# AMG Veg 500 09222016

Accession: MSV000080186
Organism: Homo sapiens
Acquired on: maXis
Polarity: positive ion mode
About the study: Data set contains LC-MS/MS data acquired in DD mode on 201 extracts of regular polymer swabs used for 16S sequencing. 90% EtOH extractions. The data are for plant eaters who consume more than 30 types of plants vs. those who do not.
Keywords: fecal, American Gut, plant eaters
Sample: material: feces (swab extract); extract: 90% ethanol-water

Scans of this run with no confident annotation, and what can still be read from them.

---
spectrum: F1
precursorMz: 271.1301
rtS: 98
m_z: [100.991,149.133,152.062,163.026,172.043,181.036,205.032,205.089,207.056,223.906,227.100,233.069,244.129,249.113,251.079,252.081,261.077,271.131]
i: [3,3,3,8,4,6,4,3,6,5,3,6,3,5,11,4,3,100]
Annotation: No confident match or formula.

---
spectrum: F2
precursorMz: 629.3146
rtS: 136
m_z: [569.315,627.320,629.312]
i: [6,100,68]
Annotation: The ion is C26H54KO14+. This ion alone may not settle the call.

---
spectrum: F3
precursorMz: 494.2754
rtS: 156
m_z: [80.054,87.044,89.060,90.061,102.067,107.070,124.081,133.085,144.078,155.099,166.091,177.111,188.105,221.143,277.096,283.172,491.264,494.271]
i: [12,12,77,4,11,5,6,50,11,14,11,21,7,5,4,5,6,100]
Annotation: By mass alone: 133.085 C6H13O3+, 107.070 C4H11O3+, 89.060 C4H9O2+, 87.044 C4H7O2+. Often a marker: 133.085 (polyethylene glycol unit), 89.060 (polyethylene glycol unit); isomers are possible.

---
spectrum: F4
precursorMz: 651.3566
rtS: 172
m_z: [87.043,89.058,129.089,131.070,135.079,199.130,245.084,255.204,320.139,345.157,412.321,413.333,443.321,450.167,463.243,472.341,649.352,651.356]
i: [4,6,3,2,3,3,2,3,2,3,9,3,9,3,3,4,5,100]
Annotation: The ion is C29H56NaO14+. This ion alone may not settle the call.

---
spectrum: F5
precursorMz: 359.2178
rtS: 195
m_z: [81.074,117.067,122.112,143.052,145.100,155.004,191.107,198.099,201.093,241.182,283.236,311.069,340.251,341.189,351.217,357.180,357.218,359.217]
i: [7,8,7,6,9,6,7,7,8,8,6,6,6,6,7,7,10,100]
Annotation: Best ion formula, uncertain: C20H32NaO4+. A better scan would help confirm this.

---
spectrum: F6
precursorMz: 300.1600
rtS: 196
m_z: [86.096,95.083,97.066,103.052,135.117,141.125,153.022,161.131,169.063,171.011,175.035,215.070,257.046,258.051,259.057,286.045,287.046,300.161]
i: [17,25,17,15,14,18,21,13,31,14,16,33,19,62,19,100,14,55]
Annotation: By mass alone: 135.117 C10H15+, 86.096 C5H12N+. Often a marker: 86.096 (leucine or isoleucine immonium); isomers are possible.

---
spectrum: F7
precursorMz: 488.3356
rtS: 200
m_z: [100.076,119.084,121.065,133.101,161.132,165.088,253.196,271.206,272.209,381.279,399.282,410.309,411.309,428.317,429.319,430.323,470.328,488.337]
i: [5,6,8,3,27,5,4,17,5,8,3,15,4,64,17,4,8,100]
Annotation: The ion is C29H46NO5+.

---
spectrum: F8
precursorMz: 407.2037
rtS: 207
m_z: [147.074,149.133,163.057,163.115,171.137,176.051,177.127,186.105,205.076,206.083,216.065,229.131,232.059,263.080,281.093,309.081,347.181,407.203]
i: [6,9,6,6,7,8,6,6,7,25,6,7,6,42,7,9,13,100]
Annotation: Mass differences fit C2H4O2 to 347.181.

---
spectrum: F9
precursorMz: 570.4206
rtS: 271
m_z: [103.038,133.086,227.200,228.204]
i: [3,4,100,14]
assignment: [null,"C6H13O3+","C14H27O2+",null]
Annotation: [M+NH4]+ of C28H56O10; probably CCCCCCCCCCCC(=O)OCCOCCOCCOCCOCCOCCOCCOCCO or a near isomer.
Possible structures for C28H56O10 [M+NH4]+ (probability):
- CCCCCCCCCCCC(=O)OCCOCCOCCOCCOCCOCCOCCOCCO, p=0.76
- something else, p=0.24

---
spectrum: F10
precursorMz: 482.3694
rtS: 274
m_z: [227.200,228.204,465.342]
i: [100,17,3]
assignment: ["C14H27O2+",null,null]
Annotation: [M+NH4]+ of C24H48O8; probably CCCCCCCCCCCC(=O)OCCOCCOCCOCCOCCOCCO or a near isomer. Likely class: Fatty Acyls.
Possible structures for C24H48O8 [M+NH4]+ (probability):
- CCCCCCCCCCCC(=O)OCCOCCOCCOCCOCCOCCO, p=0.77
- something else, p=0.23

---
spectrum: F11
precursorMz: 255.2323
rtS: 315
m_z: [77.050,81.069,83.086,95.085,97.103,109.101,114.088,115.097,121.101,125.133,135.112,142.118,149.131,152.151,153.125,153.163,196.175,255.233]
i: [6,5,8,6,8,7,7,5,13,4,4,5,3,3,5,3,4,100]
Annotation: By mass alone: 153.163 C11H21+, 109.101 C8H13+, 95.085 C7H11+, 83.086 C6H11+.

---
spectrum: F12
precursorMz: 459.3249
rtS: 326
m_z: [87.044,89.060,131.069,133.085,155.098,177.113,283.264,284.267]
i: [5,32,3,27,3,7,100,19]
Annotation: By mass alone: 89.060 C4H9O2+, 87.044 C4H7O2+. Often a marker: 89.060 (polyethylene glycol unit); isomers are possible.

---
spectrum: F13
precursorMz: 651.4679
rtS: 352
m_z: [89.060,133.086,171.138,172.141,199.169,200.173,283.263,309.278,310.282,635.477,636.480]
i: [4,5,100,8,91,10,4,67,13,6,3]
assignment: [null,"C6H13O3+","C10H19O2+",null,"C12H23O2+",null,"C18H35O2+","C20H37O2+",null,null,null]
Annotation: C34H67O11+; most likely C34H66O11 as [M+H]+. No structure assigned.
Possible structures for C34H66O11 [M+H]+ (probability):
- CCCCCCCCCC(=O)OCCOCCOCCOCCOCCOCCOCCOCCOC(=O)CCCCCCC, p=0.19
- CCCCCCCCC=CCCCCCCCC(=O)OCCOCCOCCOCCOCCOCCOCCOCCOO (in silico), p=0.03
- CCCCCCC(O)CC=CCCCCCCCC(=O)OCCOCCOCCOCCOCCOCCOCCOCCO (in silico), p=0.03
- something else, p=0.75

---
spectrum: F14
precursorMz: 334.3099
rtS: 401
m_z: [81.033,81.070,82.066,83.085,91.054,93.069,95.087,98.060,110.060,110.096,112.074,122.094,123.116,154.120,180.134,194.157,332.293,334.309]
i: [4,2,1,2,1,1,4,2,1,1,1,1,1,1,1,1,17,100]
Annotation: The ion is C22H40NO+.

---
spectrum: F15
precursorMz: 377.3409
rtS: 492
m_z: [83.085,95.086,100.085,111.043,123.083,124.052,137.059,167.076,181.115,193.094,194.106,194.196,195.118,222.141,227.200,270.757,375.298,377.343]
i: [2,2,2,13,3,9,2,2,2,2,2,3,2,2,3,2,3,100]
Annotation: By mass alone: 111.043 C6H7O2+, 83.085 C6H11+. Ranked ion formulas (unconfirmed): C25H45O2+ (34% of fragment height).

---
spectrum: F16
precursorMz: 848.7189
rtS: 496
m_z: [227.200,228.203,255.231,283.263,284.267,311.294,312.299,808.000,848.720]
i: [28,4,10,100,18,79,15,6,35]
assignment: ["C14H27O2+",null,"C16H31O2+","C18H35O2+",null,"C20H39O2+",null,null,"precursor"]
Annotation: [M+NH4]+ of C48H94O10; a weak lead is CCCCCCCCCCCCCCCCCC(=O)OCCOCCOCCOCCOCCOCCOCCOC(=O)CCCCCCCCCCCCCCC or something close to it.
Possible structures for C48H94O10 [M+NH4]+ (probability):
- CCCCCCCCCCCCCCCCCC(=O)OCCOCCOCCOCCOCCOCCOCCOC(=O)CCCCCCCCCCCCCCC, p=0.43
- something else, p=0.57

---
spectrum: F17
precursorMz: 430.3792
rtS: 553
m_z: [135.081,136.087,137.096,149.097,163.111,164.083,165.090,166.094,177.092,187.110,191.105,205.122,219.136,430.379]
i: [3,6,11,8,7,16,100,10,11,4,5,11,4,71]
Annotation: By mass alone: 163.111 C11H15O+, 137.096 C9H13O+, 136.087 C7H10N3+.

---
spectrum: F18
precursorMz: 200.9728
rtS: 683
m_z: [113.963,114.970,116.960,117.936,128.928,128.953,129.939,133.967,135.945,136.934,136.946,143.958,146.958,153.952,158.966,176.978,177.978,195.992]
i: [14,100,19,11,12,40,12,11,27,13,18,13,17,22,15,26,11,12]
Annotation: Reads as inorganic or metal-containing ion.
